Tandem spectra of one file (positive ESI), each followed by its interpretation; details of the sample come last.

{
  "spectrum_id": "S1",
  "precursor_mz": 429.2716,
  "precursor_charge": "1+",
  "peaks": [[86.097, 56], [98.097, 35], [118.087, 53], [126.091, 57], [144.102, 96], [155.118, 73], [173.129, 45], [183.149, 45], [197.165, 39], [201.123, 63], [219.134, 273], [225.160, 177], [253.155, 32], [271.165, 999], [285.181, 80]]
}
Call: Likely formula C20H36N4O6 ([M+H]+, ion C20H37N4O6+). A better scan would help confirm this. (p = 0.71). Retention time: 4.7 min.
Annotated peaks: 86.097 C5H12N+; 118.087 C5H12NO2+; 126.091 C7H12NO+; 144.102 C7H14NO2+; 155.118 C8H15N2O+; 173.129 C8H17N2O2+; 183.149 C10H19N2O+; 201.123 C9H17N2O3+; 219.134 C9H19N2O4+; 225.160 C12H21N2O2+; 271.165 C13H23N2O4+; 285.181 C14H25N2O4+

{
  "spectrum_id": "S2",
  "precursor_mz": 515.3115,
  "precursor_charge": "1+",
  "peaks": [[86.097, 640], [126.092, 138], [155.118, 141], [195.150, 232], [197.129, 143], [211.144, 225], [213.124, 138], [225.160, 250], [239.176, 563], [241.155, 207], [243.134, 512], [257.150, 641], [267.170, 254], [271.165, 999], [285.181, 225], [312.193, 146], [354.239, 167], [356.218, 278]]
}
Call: Candidate ion formulas, none certain: C29H43N2O6+ (score 0.55, explains 100%). If C29H43N2O6+: main product ions: 285.181 C14H25N2O4+, 271.165 C13H23N2O4+, 267.170 C14H23N2O3+, 257.150 C12H21N2O4+, 243.134 C11H19N2O4+, 241.155 C12H21N2O3+, 239.176 C13H23N2O2+, 225.160 C12H21N2O2+, 213.124 C10H17N2O3+, 211.144 C11H19N2O2+, 197.129 C10H17N2O2+, 195.150 C11H19N2O+, 155.118 C8H15N2O+, 126.092 C7H12NO+, 86.097 C5H12N+. Retention time: 5.1 min.

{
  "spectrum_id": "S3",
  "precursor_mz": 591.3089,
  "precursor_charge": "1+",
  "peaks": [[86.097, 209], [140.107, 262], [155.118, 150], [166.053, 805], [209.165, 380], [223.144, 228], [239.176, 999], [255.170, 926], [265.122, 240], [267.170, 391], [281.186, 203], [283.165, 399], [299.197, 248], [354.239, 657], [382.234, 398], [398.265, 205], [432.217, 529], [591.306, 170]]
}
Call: Fragments with one fitting formula: 155.118 C8H15N2O+, 140.107 C8H14NO+, 86.097 C5H12N+. Often a marker: 86.097 (leucine or isoleucine immonium); isomers are possible. Retention time: 4.7 min.

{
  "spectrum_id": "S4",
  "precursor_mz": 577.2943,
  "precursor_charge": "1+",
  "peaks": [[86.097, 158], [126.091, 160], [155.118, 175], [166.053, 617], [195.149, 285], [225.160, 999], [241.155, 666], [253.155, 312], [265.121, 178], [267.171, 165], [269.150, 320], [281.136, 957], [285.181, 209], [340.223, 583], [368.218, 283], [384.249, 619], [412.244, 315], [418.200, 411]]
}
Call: Fragments with one fitting formula: 155.118 C8H15N2O+, 126.091 C7H12NO+, 86.097 C5H12N+. Often a marker: 86.097 (leucine or isoleucine immonium); isomers are possible. Candidate ion formulas, none certain: C30H45N2O7S+ (score 0.25, explains 100%). Retention time: 4.9 min.

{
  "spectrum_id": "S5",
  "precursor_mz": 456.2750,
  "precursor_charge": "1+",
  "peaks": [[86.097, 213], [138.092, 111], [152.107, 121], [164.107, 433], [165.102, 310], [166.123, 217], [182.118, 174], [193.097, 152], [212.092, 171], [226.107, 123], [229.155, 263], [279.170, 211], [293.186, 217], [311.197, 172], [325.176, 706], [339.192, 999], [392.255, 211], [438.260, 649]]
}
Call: Fragments with one fitting formula: 166.123 C10H16NO+, 165.102 C9H13N2O+, 164.107 C10H14NO+, 152.107 C9H14NO+, 138.092 C8H12NO+, 86.097 C5H12N+. Often a marker: 86.097 (leucine or isoleucine immonium); isomers are possible. Retention time: 4.8 min.

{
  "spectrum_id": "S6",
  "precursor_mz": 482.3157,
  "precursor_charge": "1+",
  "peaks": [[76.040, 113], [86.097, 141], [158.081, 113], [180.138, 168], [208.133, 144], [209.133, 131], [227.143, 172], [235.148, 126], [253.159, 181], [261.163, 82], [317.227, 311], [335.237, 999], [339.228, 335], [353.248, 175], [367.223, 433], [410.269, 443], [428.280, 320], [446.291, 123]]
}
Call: Fragments with one fitting formula: 158.081 C7H12NO3+, 86.097 C5H12N+, 76.040 C2H6NO2+. Retention time: 4.8 min.

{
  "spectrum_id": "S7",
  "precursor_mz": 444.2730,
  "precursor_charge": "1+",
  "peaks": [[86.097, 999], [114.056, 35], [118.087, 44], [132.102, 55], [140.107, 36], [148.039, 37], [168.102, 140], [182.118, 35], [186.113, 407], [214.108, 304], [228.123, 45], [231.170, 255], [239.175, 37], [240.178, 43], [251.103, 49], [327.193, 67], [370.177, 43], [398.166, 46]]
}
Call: Tentative composition C26H38NO5+. Another ion of the same compound would help confirm this. (p = 0.52). Retention time: 4.7 min.
Annotated peaks: 86.097 C5H12N+; 118.087 C5H12NO2+; 132.102 C6H14NO2+; 168.102 C9H14NO2+; 186.113 C9H16NO3+; 214.108 C10H16NO4+; 228.123 C11H18NO4+

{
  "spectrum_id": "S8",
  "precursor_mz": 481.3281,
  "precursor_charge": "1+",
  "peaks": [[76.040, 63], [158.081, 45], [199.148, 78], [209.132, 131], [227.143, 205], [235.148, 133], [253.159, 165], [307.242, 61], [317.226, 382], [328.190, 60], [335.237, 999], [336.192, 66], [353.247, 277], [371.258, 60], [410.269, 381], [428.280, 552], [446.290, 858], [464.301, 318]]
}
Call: [M+NH4]+ of C26H41NO6; best candidate, uncertain: 7-oxo-glycodeoxycholate, CC(CCC(=O)NCC(=O)O)C1CCC2C3C(=O)CC4CC(O)CCC4(C)C3CC(O)C12C. Class: Steroids and steroid derivatives. (p = 0.61). Retention time: 5.0 min.
Structure candidates for C26H41NO6 [M+NH4]+, most likely first: 7-oxo-glycodeoxycholate, CC(CCC(=O)NCC(=O)O)C1CCC2C3C(=O)CC4CC(O)CCC4(C)C3CC(O)C12C, p=61%; not listed, p=39%
Annotated peaks: 76.040 C2H6NO2+; 158.081 C7H12NO3+; 199.148 C15H19+; 209.132 C16H17+; 227.143 C16H19O+; 235.148 C18H19+; 253.159 C18H21O+; 307.242 C23H31+; 317.226 C24H29+; 335.237 C24H31O+; 353.247 C24H33O2+; 371.258 C24H35O3+; 410.269 C26H36NO3+ (loss of H9NO3); 428.280 C26H38NO4+ (loss of 2 H2O + NH3); 446.290 C26H40NO5+ (loss of H2O + NH3); 464.301 C26H42NO6+ (loss of NH3)

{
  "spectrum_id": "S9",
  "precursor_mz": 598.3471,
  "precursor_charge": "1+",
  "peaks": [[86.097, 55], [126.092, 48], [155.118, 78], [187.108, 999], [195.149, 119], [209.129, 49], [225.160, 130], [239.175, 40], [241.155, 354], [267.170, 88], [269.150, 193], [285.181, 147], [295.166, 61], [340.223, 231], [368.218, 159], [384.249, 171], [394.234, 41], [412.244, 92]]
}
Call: Fragments with one fitting formula: 155.118 C8H15N2O+, 86.097 C5H12N+. Retention time: 4.8 min.

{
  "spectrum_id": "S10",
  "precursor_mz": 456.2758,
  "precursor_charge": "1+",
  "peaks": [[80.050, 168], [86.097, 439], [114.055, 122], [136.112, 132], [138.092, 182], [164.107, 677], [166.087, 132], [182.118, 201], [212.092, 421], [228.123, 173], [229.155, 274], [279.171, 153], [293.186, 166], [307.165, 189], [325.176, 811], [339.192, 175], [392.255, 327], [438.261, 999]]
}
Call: Fragments with one fitting formula: 164.107 C10H14NO+, 138.092 C8H12NO+, 136.112 C9H14N+, 114.055 C5H8NO2+, 86.097 C5H12N+, 80.050 C5H6N+. Often a marker: 86.097 (leucine or isoleucine immonium); isomers are possible. Retention time: 4.9 min.

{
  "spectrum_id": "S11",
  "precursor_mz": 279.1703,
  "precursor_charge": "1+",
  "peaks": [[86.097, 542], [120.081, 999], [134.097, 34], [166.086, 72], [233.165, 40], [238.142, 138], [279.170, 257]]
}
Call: Tentatively H-Phe-Leu-OH, CC(C)CC(NC(=O)C(N)Cc1ccccc1)C(=O)O or a related isomer (C15H22N2O3, [M+H]+). Class: Carboxylic acids and derivatives. (p = 0.54). Retention time: 4.7 min.
Annotated peaks: 86.097 C5H12N+; 120.081 C8H10N+; 166.086 C9H12NO2+; 233.165 C14H21N2O+ (loss of CH2O2); 279.170 C15H23N2O3+ (precursor)

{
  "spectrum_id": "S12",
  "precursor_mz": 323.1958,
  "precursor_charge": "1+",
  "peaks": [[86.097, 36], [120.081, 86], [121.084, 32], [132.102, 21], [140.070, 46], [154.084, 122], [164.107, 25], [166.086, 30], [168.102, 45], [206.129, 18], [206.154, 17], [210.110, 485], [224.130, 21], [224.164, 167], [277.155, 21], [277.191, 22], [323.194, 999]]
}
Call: Likely formula C15H28N2O4 ([M+Na]+, ion C15H28N2NaO4+). (p = 0.85). Retention time: 4.7 min.
Annotated peaks: 86.097 C5H12N+; 120.081 C8H10N+; 132.102 C6H14NO2+; 140.070 C7H10NO2+; 154.084 C6H13NNaO2+; 164.107 C10H14NO+; 166.086 C9H12NO2+; 168.102 C9H14NO2+; 210.110 C9H17NNaO3+; 224.164 C13H22NO2+ (loss of C2H6NNaO2); 323.194 C15H28N2NaO4+ (precursor)

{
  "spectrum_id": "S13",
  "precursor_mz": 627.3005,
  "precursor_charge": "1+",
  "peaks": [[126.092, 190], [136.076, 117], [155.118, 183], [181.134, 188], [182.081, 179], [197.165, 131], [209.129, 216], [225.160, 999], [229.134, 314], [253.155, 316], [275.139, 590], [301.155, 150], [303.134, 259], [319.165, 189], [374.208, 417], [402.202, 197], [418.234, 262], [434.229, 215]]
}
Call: Fragments with one fitting formula: 155.118 C8H15N2O+, 136.076 C8H10NO+, 126.092 C7H12NO+. Retention time: 5.1 min.

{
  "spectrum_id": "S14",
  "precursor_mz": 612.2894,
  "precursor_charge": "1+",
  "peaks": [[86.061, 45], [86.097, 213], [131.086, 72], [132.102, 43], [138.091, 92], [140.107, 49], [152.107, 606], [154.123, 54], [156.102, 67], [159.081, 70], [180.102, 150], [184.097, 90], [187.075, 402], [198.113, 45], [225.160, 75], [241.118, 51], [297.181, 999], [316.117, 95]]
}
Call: Fragments with one fitting formula: 156.102 C8H14NO2+, 154.123 C9H16NO+, 152.107 C9H14NO+, 138.091 C8H12NO+, 131.086 C10H11+, 86.097 C5H12N+. Often a marker: 86.097 (leucine or isoleucine immonium); isomers are possible. Retention time: 4.9 min.

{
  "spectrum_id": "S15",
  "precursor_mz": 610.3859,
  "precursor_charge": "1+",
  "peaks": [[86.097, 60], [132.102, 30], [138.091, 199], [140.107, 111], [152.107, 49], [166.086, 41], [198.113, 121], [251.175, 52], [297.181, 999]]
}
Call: Fragments with one fitting formula: 140.107 C8H14NO+, 138.091 C8H12NO+, 86.097 C5H12N+. Candidate ion formulas, none certain: C35H52N3O6+ (score 0.39, explains 100%). Retention time: 4.8 min.

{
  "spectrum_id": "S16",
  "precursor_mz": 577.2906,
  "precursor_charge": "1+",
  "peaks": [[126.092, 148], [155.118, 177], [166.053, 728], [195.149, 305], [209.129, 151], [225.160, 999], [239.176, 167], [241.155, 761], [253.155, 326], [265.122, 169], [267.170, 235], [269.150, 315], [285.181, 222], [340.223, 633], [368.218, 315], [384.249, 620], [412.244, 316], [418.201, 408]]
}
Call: Fragments with one fitting formula: 155.118 C8H15N2O+, 126.092 C7H12NO+. Candidate ion formulas, none certain: C33H41N2O7+ (score 0.16, explains 100%). Retention time: 4.8 min.

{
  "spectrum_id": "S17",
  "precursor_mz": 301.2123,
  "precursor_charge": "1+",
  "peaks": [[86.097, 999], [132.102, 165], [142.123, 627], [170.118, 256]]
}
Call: Tentatively CCCC(=O)NC(C(=O)NC(C(=O)O)C(C)C)C(C)CC or a related isomer (C15H28N2O4, [M+H]+). Class: Carboxylic acids and derivatives. (p = 0.51). Retention time: 4.7 min.
Structure candidates for C15H28N2O4 [M+H]+, most likely first: CCCC(=O)NC(C(=O)NC(C(=O)O)C(C)C)C(C)CC, p=19%; CCCC(=O)NC(C(=O)NC(C(=O)O)C(C)CC)C(C)C, p=4%; not listed, p=77%
Annotated peaks: 86.097 C5H12N+; 132.102 C6H14NO2+; 142.123 C8H16NO+; 170.118 C9H16NO2+

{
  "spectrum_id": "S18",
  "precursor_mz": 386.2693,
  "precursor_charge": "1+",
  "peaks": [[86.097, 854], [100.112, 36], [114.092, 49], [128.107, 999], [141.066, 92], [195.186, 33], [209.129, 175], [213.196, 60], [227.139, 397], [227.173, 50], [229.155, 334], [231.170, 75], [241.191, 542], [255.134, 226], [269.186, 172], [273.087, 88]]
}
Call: Fragments with one fitting formula: 141.066 C6H9N2O2+, 128.107 C7H14NO+, 86.097 C5H12N+. Often a marker: 86.097 (leucine or isoleucine immonium); isomers are possible. Retention time: 4.7 min.

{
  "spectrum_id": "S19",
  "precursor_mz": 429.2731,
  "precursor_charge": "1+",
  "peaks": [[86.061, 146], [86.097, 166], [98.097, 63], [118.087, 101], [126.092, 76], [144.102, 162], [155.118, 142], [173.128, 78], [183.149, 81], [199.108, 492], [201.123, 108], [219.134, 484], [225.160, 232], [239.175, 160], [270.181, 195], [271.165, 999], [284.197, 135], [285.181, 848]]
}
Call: Tentative composition C20H37N4O6+. A better scan would help confirm this. (p = 0.65). Retention time: 4.6 min.
Annotated peaks: 86.061 C4H8NO+; 86.097 C5H12N+; 98.097 C6H12N+; 118.087 C5H12NO2+; 126.092 C7H12NO+; 144.102 C7H14NO2+; 155.118 C8H15N2O+; 173.128 C8H17N2O2+; 183.149 C10H19N2O+; 199.108 C9H15N2O3+; 201.123 C9H17N2O3+; 219.134 C9H19N2O4+; 225.160 C12H21N2O2+; 239.175 C13H23N2O2+; 270.181 C13H24N3O3+; 271.165 C13H23N2O4+; 284.197 C14H26N3O3+; 285.181 C14H25N2O4+

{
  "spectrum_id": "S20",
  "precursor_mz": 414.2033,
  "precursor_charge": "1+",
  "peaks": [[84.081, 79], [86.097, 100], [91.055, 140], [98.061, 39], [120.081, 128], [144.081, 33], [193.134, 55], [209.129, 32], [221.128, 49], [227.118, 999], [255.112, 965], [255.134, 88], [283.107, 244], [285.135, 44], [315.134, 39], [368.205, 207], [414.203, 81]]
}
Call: Likely formula C22H27N3O5 ([M+H]+, ion C22H28N3O5+). Class: Carboxylic acids and derivatives. (p = 0.74). Retention time: 4.8 min.
Annotated peaks: 84.081 C5H10N+; 86.097 C5H12N+; 91.055 C7H7+; 120.081 C8H10N+; 193.134 C11H17N2O+; 221.128 C12H17N2O2+; 227.118 C14H15N2O+; 255.112 C15H15N2O2+; 255.134 C12H19N2O4+; 283.107 C16H15N2O3+; 414.203 C22H28N3O5+ (precursor)

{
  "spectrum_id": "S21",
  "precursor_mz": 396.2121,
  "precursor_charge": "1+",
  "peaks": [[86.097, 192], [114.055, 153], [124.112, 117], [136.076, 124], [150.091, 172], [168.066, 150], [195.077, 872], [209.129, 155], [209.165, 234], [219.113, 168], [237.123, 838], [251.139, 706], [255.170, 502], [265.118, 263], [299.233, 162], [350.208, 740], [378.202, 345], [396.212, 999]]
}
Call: Neutral losses: H2O to 378.202, CH2O2 to 350.208. Candidate ion formulas, none certain: C19H30N3O6+ (score 0.54, explains 93%). Top candidate: [M+H]+ of C19H29N3O6. If C19H30N3O6+: fragments: 378.202 C19H28N3O5+, 350.208 C18H28N3O4+, 265.118 C13H17N2O4+, 255.170 C13H23N2O3+, 251.139 C13H19N2O3+, 237.123 C12H17N2O3+, 219.113 C12H15N2O2+, 209.165 C12H21N2O+, 209.129 C11H17N2O2+, 195.077 C9H11N2O3+, 168.066 C8H10NO3+, 150.091 C9H12NO+, 136.076 C8H10NO+, 124.112 C8H14N+, 114.055 C5H8NO2+, 86.097 C5H12N+. Retention time: 4.9 min.

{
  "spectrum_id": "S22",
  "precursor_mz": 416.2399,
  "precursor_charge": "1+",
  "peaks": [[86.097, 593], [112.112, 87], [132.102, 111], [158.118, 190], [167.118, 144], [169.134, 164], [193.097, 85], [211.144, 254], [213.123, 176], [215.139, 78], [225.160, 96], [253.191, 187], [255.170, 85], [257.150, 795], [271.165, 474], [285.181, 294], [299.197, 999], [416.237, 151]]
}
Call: Tentative composition C19H34N3O7+. A better scan would help confirm this. (p = 0.74). Retention time: 4.7 min.
Annotated peaks: 86.097 C5H12N+; 112.112 C7H14N+; 132.102 C6H14NO2+; 158.118 C8H16NO2+; 167.118 C9H15N2O+; 169.134 C9H17N2O+; 193.097 C10H13N2O2+; 211.144 C11H19N2O2+; 213.123 C10H17N2O3+; 215.139 C10H19N2O3+; 225.160 C12H21N2O2+; 253.191 C14H25N2O2+; 255.170 C13H23N2O3+; 257.150 C12H21N2O4+; 271.165 C13H23N2O4+; 285.181 C14H25N2O4+; 299.197 C15H27N2O4+; 416.237 C19H34N3O7+ (precursor)

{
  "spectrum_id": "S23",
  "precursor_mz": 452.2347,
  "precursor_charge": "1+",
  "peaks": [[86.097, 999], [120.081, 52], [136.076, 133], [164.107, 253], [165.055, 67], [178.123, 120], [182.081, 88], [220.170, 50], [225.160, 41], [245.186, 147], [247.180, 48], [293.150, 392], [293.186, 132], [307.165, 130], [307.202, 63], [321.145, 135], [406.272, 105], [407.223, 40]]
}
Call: Fragments with one fitting formula: 164.107 C10H14NO+, 136.076 C8H10NO+, 120.081 C8H10N+, 86.097 C5H12N+. Often a marker: 86.097 (leucine or isoleucine immonium); isomers are possible. Retention time: 4.7 min.

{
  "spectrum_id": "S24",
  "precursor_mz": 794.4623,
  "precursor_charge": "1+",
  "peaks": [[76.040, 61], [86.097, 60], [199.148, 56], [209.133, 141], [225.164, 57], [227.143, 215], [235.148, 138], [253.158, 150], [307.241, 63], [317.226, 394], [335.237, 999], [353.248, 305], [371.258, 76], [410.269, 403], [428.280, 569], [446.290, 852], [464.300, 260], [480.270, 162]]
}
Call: Fragments with one fitting formula: 86.097 C5H12N+, 76.040 C2H6NO2+. Retention time: 5.0 min.

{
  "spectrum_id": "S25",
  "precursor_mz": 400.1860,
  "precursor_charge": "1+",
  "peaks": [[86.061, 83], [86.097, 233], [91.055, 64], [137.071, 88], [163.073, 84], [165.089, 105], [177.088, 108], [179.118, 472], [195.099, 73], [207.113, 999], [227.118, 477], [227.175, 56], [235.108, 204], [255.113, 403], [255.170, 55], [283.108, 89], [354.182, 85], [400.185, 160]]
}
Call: Tentative composition C21H26N3O5+. (p = 0.83). Retention time: 4.7 min.
Annotated peaks: 86.061 C4H8NO+; 86.097 C5H12N+; 91.055 C7H7+; 137.071 C7H9N2O+; 179.118 C10H15N2O+; 207.113 C11H15N2O2+; 227.118 C14H15N2O+; 235.108 C12H15N2O3+; 255.113 C15H15N2O2+; 283.108 C16H15N2O3+; 354.182 C20H24N3O3+ (loss of CH2O2); 400.185 C21H26N3O5+ (precursor)

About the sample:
Acquired on: Q Exactive
Medium: iron-supplemented medium
Run type: medium control
Extract: PPL SPE, acidified to pH 2
Title: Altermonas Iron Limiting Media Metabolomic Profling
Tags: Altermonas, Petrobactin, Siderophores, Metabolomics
